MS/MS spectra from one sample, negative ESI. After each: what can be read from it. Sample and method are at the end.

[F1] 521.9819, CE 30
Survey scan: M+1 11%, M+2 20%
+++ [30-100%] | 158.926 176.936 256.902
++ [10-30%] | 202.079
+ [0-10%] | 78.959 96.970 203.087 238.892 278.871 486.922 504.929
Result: Ion C10H15N5O14P3-, likely [M-H]- of C10H16N5O14P3; structure open. Much of the strong signal is not assigned to this ion. Observed at 375 s.

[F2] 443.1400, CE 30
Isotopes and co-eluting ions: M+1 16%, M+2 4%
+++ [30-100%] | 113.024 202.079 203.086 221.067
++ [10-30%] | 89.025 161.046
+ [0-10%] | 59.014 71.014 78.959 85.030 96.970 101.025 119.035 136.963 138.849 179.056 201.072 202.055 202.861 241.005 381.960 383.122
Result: No formula scored well. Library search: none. Observed at 375 s.

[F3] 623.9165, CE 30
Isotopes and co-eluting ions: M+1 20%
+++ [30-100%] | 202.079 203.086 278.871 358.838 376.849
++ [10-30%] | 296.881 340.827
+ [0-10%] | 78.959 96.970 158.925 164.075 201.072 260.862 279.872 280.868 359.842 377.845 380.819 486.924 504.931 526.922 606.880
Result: Likely inorganic or metal-containing ion. Confidence 0.65. Observed at 375 s.

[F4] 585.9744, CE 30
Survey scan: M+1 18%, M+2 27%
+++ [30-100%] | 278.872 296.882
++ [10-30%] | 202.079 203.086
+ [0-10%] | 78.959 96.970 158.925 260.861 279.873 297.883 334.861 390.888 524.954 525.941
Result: Likely inorganic or metal-containing ion. Confidence 0.65. Observed at 375 s.

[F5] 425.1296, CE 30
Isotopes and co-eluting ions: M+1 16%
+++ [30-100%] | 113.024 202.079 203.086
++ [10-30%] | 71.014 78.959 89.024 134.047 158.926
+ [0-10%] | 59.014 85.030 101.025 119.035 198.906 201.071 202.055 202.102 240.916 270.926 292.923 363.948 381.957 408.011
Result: No formula scored well. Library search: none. Observed at 376 s.

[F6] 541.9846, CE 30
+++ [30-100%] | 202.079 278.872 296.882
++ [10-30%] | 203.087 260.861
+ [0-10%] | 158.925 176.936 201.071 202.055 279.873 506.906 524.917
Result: Likely inorganic or metal-containing ion. Confidence 0.65. Observed at 376 s.

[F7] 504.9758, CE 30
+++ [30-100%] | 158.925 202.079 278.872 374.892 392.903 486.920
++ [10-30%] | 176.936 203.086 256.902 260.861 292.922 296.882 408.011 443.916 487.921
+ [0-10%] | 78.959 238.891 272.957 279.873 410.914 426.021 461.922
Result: Likely inorganic or metal-containing ion. Confidence 0.65. The spectrum may be mixed. Observed at 376 s.

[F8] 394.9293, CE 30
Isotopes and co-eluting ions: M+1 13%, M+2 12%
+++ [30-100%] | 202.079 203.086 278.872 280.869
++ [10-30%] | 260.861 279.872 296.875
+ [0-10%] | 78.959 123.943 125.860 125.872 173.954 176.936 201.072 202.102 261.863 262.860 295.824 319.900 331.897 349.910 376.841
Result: Likely inorganic or metal-containing ion. Confidence 0.65. Observed at 376 s.

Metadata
Instrument: Thermo Orbitrap Exploris 120
Run type: pooled QC
Sample: chromatography: HILIC; ACQUITY UPLC BEH Amide (150 x 2.1 mm, 1.7 μm); material: Tumor cells
Study: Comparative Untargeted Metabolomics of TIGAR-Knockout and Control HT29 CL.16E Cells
